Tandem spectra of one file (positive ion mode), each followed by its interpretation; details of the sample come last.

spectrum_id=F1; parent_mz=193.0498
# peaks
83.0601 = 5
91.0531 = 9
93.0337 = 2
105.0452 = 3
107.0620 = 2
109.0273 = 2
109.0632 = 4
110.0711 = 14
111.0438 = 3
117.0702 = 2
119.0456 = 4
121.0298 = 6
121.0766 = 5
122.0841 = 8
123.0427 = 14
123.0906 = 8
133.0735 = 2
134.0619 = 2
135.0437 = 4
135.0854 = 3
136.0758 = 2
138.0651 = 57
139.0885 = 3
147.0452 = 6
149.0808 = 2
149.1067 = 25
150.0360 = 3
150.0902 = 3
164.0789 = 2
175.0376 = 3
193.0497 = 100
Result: Likely formula C10H8O4 ([M+H]+, ion C10H9O4+). RT = 193 s

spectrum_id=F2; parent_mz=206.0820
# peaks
115.0532 = 9 <C9H7+ loss of C2H5NO3>
118.0647 = 5 <C8H8N+ loss of C3H4O3>
122.0571 = 7
123.0697 = 6
134.0623 = 5
136.0775 = 7
143.0491 = 4 <C10H7O+ loss of CH5NO2>
146.0603 = 6 <C9H8NO+ loss of C2H4O2>
148.0746 = 6 <C9H10NO+ loss of C2H2O2>
160.0755 = 10 <C10H10NO+ loss of CH2O2>
162.0956 = 5
165.0223 = 5
178.0534 = 5
178.0866 = 100 <C10H12NO2+ loss of CO>
179.0876 = 11
204.0637 = 7
204.1035 = 7
206.0810 = 42 <precursor>
Result: Likely formula C11H11NO3 ([M+H]+, ion C11H12NO3+). This scan alone may not settle the call. RT = 195 s

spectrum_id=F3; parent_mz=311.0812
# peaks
92.0495 = 14 <C6H6N+ from *c1ccc(N)cc1>
108.0442 = 31 <C6H6NO+>
127.0504 = 3
141.0518 = 4
154.0610 = 10 <C6H8N3O2+ from *Nc1cc(OC)nc(OC)n1>
155.0674 = 6
156.0120 = 40 <C6H6NO2S+ from *S(=O)(=O)c1ccc(N)cc1>
156.0767 = 100 <C6H10N3O2+ from *Nc1cc(OC)nc(OC)n1>
157.0790 = 7
173.0594 = 5
218.0226 = 10 <C6H8N3O4S+ from *S(=O)(=O)Nc1cc(OC)nc(OC)n1>
230.0815 = 5
245.1041 = 15
311.0810 = 24 <precursor>
Result: [M+H]+ of C12H14N4O4S, probably Sulfadimethoxine, COc1cc(NS(=O)(=O)c2ccc(N)cc2)nc(OC)n1. RT = 261 s.
Possible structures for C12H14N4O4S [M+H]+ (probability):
- Sulfadimethoxine, COc1cc(NS(=O)(=O)c2ccc(N)cc2)nc(OC)n1 79%
- sulphamoprine, COc1cc(OC)nc(NS(=O)(=O)c2ccc(N)cc2)n1 9%
- Sulfadoxine, COc1ncnc(NS(=O)(=O)c2ccc(N)cc2)c1OC 5%
- not listed 7%

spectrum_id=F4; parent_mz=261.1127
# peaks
103.0534 = 8 <C8H7+>
131.0488 = 100 <C9H7O+>
132.0523 = 11
133.0632 = 3
159.0437 = 13 <C10H7O2+>
161.0598 = 6 <C10H9O2+>
173.0599 = 3
178.0869 = 4
189.0547 = 89 <C11H9O3+ loss of C4H8O>
190.0588 = 7
201.0571 = 4
Result: Tentatively Isomeranzin, COc1ccc2ccc(=O)oc2c1CC(=O)C(C)C or a related isomer (C15H16O4, [M+H]+). Likely class: Coumarins and derivatives. RT = 317 s.
Possible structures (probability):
- Meranzin, COc1ccc2ccc(=O)oc2c1CC(O)C(C)(C)O as [M+H-H2O]+ 13%
- Isomeranzin, COc1ccc2ccc(=O)oc2c1CC(=O)C(C)C as [M+H]+ 9%
- Meranzin, COc1ccc2ccc(=O)oc2c1CC1OC1(C)C as [M+H]+ 8%
- not listed 70%

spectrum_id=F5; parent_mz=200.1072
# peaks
106.0648 = 17 <C7H8N+ loss of C6H6O>
107.0725 = 14 <C7H9N+•>
108.0442 = 18 <C6H6NO+ loss of C7H8>
109.0520 = 100 <C6H7NO+•>
110.0559 = 5
167.0739 = 4
185.0828 = 7
200.1072 = 27 <precursor>
Result: Tentatively 3-(4-methylanilino)phenol, Cc1ccc(Nc2cccc(O)c2)cc1 or a related isomer (C13H13NO, [M+H]+). Likely class: Benzene and substituted derivatives. RT = 336 s

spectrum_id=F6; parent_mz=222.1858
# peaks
81.0335 = 28 <C5H5O+>
81.0708 = 7
83.0494 = 3 <C5H7O+>
95.0479 = 8
96.0433 = 5 <C5H6NO+>
98.0604 = 46 <C5H8NO+>
109.1021 = 3
110.0970 = 12 <C7H12N+>
111.1012 = 3
120.0805 = 4 <C8H10N+>
123.1176 = 6 <C9H15+ loss of C5H9NO>
124.0752 = 26 <C7H10NO+ loss of C7H14>
124.1119 = 9 <C8H14N+ loss of C6H10O>
126.0961 = 3
133.1015 = 6 <C10H13+ loss of C4H11NO>
134.0970 = 3 <C9H12N+ loss of C5H12O>
136.0754 = 5 <C8H10NO+ loss of C6H14>
137.0898 = 6
138.0914 = 8 <C8H12NO+ loss of C6H12>
139.1009 = 6
150.0906 = 20 <C9H12NO+ loss of C5H12>
151.1085 = 16
152.1101 = 13
154.1584 = 3 <C10H20N+ loss of C4H4O>
165.1167 = 5
166.1206 = 5
168.1754 = 7
194.1904 = 11 <C13H24N+ loss of CO>
222.1859 = 100 <precursor>
Result: Likely the lipid FA 10:2 amide of pyrrolidine (C14H23NO, [M+H]+). RT = 397 s

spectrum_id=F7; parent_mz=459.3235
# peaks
120.0826 = 3
160.0761 = 100 <C10H10NO+>
161.0794 = 14
396.2920 = 4
441.3099 = 15 <C27H41N2O3+ loss of H2O>
442.3014 = 4
Result: Likely formula C27H42N2O4 ([M+H]+, ion C27H43N2O4+). RT = 405 s.
Possible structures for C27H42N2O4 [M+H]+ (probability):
- O=C(O)CCCCCCCCCCCCCCCC(=O)NCCc1c[nH]c2ccc(O)cc12 (in silico) 17%
- not listed 83%

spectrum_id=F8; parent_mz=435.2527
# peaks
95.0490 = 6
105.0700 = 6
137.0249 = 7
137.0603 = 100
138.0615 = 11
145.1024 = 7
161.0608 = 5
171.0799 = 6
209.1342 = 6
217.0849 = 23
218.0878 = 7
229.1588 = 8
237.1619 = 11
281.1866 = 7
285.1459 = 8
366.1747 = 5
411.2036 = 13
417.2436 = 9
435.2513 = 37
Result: Small ions: 105.0700 C8H9+, 95.0490 C6H7O+. No formula scored well. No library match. RT = 417 s

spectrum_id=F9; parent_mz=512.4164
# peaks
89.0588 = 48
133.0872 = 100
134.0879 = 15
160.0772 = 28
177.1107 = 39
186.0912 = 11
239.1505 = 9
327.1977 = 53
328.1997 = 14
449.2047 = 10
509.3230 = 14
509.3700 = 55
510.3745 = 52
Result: Ion formula C26H58NO8+; adduct and structure open. This scan alone may not settle the call. RT = 466 s

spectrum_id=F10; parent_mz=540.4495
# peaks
89.0589 = 41
133.0854 = 100
134.0895 = 16
160.0756 = 13 <C10H10NO+>
177.1120 = 28
231.0738 = 15
283.1769 = 21
300.2946 = 12
327.2000 = 59 <C14H31O8+>
328.2052 = 14
537.3126 = 10
537.3701 = 22
538.3280 = 13
Result: Likely formula C28H58O8 ([M+NH4]+, ion C28H62NO8+). RT = 511 s.
Possible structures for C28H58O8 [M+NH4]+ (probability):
- CCCCCCCCCCCCCCOCCOCCOCCOCCOCCOCCOCCO 36%
- CCCCCCCCCCCCC(C)OCCOCCOCCOCCOCCOCCOCCO (in silico) 5%
- not listed 59%

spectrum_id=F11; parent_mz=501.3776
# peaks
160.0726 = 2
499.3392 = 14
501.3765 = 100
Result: Best ion formula, uncertain: C26H54NaO7+. This ion alone may not settle the call. RT = 512 s

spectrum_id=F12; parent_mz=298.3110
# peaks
102.0908 = 4 <C5H12NO+>
116.1083 = 3
256.2639 = 28 <C16H34NO+ loss of C3H6>
257.2411 = 3
257.2674 = 5
298.3106 = 100 <precursor>
Result: Likely formula C19H39NO ([M+H]+, ion C19H40NO+). Likely class: Fatty Acyls. RT = 556 s.
Possible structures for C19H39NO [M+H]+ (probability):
- Hexadecanoic acid propylamide, CCCCCCCCCCCCCCCC(=O)NCCC 15%
- Palmitoylisopropylamide, CCCCCCCCCCCCCCCC(=O)NC(C)C 9%
- not listed 76%

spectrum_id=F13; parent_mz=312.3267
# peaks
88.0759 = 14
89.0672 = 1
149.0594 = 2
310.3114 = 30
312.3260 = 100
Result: Ion formula C20H42NO+; adduct and structure open. RT = 565 s

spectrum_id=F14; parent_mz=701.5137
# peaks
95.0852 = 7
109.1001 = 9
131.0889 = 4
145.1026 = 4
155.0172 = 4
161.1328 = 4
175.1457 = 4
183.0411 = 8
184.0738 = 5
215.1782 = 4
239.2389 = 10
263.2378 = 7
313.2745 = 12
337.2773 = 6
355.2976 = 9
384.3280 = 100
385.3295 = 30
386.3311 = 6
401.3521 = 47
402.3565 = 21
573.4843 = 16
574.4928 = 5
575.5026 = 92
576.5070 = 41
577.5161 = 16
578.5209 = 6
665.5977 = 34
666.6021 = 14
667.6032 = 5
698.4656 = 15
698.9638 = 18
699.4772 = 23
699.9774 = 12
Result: Ion formula C39H74O8P+; adduct and structure open. RT = 576 s

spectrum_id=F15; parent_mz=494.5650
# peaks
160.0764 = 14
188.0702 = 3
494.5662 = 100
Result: Best ion formula, uncertain: C34H72N+. This scan alone may not settle the call. RT = 577 s

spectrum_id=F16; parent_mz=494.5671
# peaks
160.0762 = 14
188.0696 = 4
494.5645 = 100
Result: Ion formula C34H72N+; adduct and structure open. This scan alone may not settle the call. RT = 579 s

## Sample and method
Source given for the study: food metagenome
Mass spectrometer: maXis
Sample: extract: ethanol; material: Copper Moon Kenyan coffee beans raw; method: dilution 1x
Study: GFOP - Food - Plate16 fruit/veg
Tags: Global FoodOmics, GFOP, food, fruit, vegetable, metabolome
